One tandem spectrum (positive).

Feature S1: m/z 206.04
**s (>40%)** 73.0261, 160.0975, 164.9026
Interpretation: Reads as inorganic or metal-containing ion. A better scan would help confirm this. Retention time: 19.2 min.

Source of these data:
Source: Mus musculus
Mass spectrometer: ABI Sciex 5600 TripleTOF
Preparation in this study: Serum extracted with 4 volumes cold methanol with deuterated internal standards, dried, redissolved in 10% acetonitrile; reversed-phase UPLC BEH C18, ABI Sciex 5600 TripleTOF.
Treatment: none (chow diet)
Genotype: Ahr knockout (Ahr-/-)
Material: serum
Study: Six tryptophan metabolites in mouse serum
